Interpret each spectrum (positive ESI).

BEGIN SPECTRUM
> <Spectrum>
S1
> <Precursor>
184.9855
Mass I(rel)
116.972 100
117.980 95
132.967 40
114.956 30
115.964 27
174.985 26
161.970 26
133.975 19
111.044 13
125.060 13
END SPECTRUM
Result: Reads as inorganic or metal-containing ion. RT = 337 s

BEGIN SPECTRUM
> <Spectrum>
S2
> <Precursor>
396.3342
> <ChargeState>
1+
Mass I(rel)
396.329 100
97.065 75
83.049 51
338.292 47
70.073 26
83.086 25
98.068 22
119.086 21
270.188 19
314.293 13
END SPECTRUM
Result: Small ions: 119.086 C9H11+, 97.065 C6H9O+, 83.086 C6H11+, 83.049 C5H7O+. RT = 683 s

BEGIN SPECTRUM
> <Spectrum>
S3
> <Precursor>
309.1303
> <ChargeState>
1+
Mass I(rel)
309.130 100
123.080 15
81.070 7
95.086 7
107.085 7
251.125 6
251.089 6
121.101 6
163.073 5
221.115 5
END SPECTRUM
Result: Mass differences fit C6H10O4 to 163.073. Small ions: 123.080 C8H11O+, 121.101 C9H13+, 107.085 C8H11+, 95.086 C7H11+, 81.070 C6H9+. Candidate ion formulas, none certain: C12H25N2O3S2+ (score 0.22, explains 83%). RT = 646 s

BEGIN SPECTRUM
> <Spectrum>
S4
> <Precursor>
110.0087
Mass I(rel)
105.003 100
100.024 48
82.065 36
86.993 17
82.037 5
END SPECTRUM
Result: Reads as magnesium adduct ion (MgC3H4NO2+). RT = 247 s

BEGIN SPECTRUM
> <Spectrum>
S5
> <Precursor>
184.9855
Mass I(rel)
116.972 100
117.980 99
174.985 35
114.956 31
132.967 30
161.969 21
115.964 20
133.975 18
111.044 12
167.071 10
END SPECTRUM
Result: Reads as inorganic or metal-containing ion. RT = 276 s

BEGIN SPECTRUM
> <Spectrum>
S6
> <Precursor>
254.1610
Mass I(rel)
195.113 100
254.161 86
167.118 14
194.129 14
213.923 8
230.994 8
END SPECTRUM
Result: Tentatively Verpacamide A, NC(N)=NCCCC1NC(=O)C2CCCN2C1=O or a related isomer (C11H19N5O2, [M+H]+). Likely class: Carboxylic acids and derivatives. RT = 310 s.
Structure candidates for C11H19N5O2 [M+H]+, most likely first: Verpacamide A, NC(N)=NCCCC1NC(=O)C2CCCN2C1=O, p=0.59; other, p=0.41
Annotated peaks: 167.118 C9H15N2O+ (loss of C2H5N3O); 194.129 C10H16N3O+ (loss of CH4N2O); 195.113 C10H15N2O2+ (loss of CH5N3); 254.161 C11H20N5O2+ (precursor)

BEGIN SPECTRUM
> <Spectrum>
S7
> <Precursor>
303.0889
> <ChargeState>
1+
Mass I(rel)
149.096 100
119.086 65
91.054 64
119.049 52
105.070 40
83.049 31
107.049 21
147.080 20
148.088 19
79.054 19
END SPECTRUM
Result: Small ions: 149.096 C10H13O+, 119.086 C9H11+, 107.049 C7H7O+, 105.070 C8H9+, 91.054 C7H7+, 83.049 C5H7O+, 79.054 C6H7+. Commonly read as 91.054 (benzyl or tropylium), though other structures fit. Candidate ion formulas, none certain: C13H19O6S+ (score 0.37, explains 100%). RT = 556 s

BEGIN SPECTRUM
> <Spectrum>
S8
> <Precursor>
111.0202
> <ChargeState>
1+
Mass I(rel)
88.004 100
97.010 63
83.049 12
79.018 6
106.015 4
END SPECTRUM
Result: No confident match or formula. RT = 452 s

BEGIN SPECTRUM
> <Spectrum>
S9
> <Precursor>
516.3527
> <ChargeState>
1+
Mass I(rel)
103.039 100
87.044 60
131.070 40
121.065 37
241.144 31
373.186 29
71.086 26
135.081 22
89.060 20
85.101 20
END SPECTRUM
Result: Tentatively CCCCCCCCCc1ccc(OCCOCCOCCOCCOCCOCC(=O)O)cc1 or a related isomer (C27H46O8, [M+NH4]+). RT = 833 s.
Structure candidates for C27H46O8 [M+NH4]+, most likely first: CCCCCCCCCc1ccc(OCCOCCOCCOCCOCCOCC(=O)O)cc1, p=0.42; CCC(C)CCC(CC)c1ccc(OCCOCCOCCOCCOCCOCC(=O)O)cc1, p=0.08; other, p=0.50
Annotated peaks: 71.086 C5H11+; 85.101 C6H13+; 87.044 C4H7O2+; 103.039 C4H7O3+; 121.065 C8H9O+; 131.070 C6H11O3+; 135.081 C9H11O+; 241.144 C13H21O4+; 373.186 C18H29O8+

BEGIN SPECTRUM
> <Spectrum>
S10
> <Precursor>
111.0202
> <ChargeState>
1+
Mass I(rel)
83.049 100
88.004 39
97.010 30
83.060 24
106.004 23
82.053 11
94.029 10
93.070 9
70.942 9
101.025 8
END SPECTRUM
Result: No annotation. RT = 351 s

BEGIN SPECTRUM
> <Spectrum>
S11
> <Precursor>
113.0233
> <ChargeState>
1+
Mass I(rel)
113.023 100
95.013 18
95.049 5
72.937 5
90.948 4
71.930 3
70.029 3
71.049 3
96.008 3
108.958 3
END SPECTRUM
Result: Ion C5H5O3+, likely [M+H]+ of C5H4O3; structure open. RT = 229 s

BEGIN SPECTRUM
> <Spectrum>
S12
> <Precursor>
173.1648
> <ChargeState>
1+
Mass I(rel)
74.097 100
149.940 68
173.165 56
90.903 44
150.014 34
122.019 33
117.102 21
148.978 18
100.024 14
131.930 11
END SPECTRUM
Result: Ion C9H21N2O+, likely [M+H]+ of C9H20N2O; structure open. RT = 600 s

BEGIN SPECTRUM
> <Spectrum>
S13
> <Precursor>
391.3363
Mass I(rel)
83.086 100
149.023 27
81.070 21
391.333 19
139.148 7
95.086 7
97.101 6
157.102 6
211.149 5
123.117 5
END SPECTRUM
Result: Ion formula probably C29H43+. RT = 747 s.
Annotated peaks: 81.070 C6H9+; 83.086 C6H11+; 95.086 C7H11+; 97.101 C7H13+; 123.117 C9H15+; 139.148 C10H19+; 157.102 C12H13+; 211.149 C16H19+; 391.333 C29H43+ (precursor)

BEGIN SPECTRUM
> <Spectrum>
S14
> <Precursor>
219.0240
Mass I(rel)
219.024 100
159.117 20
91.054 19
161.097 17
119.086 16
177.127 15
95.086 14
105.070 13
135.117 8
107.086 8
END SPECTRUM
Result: Unassigned. RT = 719 s

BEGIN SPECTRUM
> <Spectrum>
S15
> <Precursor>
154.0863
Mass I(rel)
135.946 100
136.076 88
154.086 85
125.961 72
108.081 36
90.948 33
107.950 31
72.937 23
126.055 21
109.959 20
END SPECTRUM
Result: Composition C8H12NO2+; not identified further. RT = 235 s

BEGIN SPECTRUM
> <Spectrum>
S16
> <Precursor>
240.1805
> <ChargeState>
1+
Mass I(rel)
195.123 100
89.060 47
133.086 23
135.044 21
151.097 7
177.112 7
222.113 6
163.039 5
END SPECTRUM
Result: [M+NH4]+ of C10H22O5, probably 3,6,9,12-Tetraoxatetradecan-1-ol, CCOCCOCCOCCOCCO. Likely class: Organooxygen compounds. RT = 439 s.
Structure candidates for C10H22O5 [M+NH4]+, most likely first: 3,6,9,12-Tetraoxatetradecan-1-ol, CCOCCOCCOCCOCCO, p=0.71; other, p=0.29
Annotated peaks: 89.060 C4H9O2+; 151.097 C6H15O4+ (loss of C4H11NO); 177.112 C8H17O4+ (loss of C2H9NO); 195.123 C8H19O5+ (loss of C2H7N)

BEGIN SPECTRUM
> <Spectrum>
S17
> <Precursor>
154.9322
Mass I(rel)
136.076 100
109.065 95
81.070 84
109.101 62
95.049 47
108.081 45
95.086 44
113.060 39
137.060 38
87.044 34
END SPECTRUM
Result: Unassigned. RT = 245 s

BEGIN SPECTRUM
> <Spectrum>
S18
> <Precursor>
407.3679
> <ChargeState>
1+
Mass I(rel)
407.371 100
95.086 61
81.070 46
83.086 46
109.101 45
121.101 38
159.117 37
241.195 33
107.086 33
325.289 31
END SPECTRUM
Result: Candidate ion formulas, none certain: C30H47+ (score 0.78, explains 100%). If C30H47+: peaks explained: 325.289 C24H37+, 241.195 C18H25+, 159.117 C12H15+, 121.101 C9H13+, 109.101 C8H13+, 107.086 C8H11+, 95.086 C7H11+, 83.086 C6H11+, 81.070 C6H9+. RT = 812 s

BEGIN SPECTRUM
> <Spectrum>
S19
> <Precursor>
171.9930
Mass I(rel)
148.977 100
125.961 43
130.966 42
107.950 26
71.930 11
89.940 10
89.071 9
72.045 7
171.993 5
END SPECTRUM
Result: Reads as iron adduct ion (FeC4H8N2O2+). RT = 556 s

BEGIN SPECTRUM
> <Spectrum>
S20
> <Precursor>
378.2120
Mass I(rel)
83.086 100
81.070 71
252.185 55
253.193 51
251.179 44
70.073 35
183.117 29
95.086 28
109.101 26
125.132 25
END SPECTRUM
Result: Ion formula probably C17H32NO8+. This ion alone may not settle the call. RT = 694 s.
Annotated peaks: 81.070 C6H9+; 83.086 C6H11+; 95.086 C7H11+; 109.101 C8H13+; 125.132 C9H17+; 183.117 C14H15+

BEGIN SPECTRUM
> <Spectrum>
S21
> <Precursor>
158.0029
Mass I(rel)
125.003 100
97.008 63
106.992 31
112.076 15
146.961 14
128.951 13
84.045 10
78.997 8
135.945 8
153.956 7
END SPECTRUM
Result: Unknown. RT = 298 s

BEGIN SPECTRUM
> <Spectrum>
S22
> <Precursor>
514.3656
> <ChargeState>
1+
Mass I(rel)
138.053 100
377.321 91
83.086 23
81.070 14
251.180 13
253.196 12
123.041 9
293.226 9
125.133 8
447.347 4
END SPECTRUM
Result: Small ions: 125.133 C9H17+, 83.086 C6H11+, 81.070 C6H9+. Candidate ion formulas, none certain: C28H53NO5P+ (score 0.26, explains 93%). RT = 733 s

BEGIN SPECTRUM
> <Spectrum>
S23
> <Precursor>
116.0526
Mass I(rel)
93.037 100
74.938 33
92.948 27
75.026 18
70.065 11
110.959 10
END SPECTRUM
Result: Ion formula probably C5H10NS+. This spectrum alone may not be enough to confirm it. Some main peaks are unassigned, so the spectrum may be mixed. RT = 290 s

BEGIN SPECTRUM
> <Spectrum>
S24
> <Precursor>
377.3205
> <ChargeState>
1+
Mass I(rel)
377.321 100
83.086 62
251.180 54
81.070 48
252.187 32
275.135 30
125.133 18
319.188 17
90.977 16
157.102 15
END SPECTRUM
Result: Ion formula probably C28H41+. This ion alone may not settle the call. RT = 929 s.
Annotated peaks: 81.070 C6H9+; 83.086 C6H11+; 125.133 C9H17+; 157.102 C12H13+; 251.180 C19H23+; 252.187 C19H24+•; 377.321 C28H41+ (precursor)

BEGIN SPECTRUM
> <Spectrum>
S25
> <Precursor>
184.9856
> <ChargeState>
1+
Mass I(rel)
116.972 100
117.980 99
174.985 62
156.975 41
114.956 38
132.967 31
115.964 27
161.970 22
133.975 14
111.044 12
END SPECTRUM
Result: Reads as inorganic or metal-containing ion. RT = 256 s

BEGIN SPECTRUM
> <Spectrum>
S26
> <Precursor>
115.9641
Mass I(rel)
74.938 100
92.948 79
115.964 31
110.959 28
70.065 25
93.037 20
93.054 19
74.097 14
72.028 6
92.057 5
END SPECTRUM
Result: Reads as inorganic or metal-containing ion. RT = 502 s

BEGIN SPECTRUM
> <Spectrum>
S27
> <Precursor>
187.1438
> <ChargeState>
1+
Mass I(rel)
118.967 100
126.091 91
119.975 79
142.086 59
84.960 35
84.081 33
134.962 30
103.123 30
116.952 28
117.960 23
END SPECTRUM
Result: Composition C9H19N2O2+; not identified further. A better scan would help confirm this. Some main peaks are unassigned, so the spectrum may be mixed. RT = 930 s

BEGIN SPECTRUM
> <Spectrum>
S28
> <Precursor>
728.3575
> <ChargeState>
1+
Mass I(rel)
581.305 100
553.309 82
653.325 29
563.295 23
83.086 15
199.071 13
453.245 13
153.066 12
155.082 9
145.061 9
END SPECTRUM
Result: Mass differences fit C2H5NO2 to 653.325. Small ions: 155.082 C7H11N2O2+, 153.066 C7H9N2O2+, 145.061 C5H9N2O3+, 83.086 C6H11+. RT = 589 s

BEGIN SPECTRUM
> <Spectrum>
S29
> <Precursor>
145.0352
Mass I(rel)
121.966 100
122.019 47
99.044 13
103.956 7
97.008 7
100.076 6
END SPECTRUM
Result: Small ions: 99.044 C5H7O2+. RT = 527 s

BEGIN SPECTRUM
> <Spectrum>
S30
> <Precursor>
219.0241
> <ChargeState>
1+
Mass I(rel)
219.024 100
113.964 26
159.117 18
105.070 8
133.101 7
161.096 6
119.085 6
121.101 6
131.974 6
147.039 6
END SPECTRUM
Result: Not annotated. RT = 856 s

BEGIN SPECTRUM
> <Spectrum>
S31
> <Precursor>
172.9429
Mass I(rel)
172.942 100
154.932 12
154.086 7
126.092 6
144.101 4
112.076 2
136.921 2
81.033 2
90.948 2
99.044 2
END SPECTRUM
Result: Mass differences fit H2O to 154.932, 2 H2O to 136.921. RT = 224 s

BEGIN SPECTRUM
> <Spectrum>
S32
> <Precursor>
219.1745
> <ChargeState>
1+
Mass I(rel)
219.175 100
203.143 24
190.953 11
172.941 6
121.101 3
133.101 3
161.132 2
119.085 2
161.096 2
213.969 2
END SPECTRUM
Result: Composition C15H23O+; not identified further. RT = 540 s.
Structure candidates for C15H24O2 [M+H-H2O]+, most likely first: 3,5-Di-tert-butyl-4-hydroxybenzyl alcohol, CC(C)(C)c1cc(CO)cc(C(C)(C)C)c1O, p=0.30; other, p=0.70
Annotated peaks: 119.085 C9H11+; 121.101 C9H13+ (loss of C6H10O); 133.101 C10H13+ (loss of C5H10O); 161.096 C11H13O+ (loss of C4H10); 161.132 C12H17+ (loss of C3H6O); 203.143 C14H19O+ (loss of CH4); 219.175 C15H23O+ (precursor)

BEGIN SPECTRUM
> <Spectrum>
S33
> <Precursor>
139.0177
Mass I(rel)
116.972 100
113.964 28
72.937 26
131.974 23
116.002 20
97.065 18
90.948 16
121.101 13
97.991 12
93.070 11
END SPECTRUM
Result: Reads as inorganic or metal-containing ion. RT = 635 s

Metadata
Mass spectrometer: Q Exactive
Run type: blank
Method: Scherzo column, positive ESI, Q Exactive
Dataset: Tomato Endophyte Positive Mode
Tags: Tomato, Endophyte
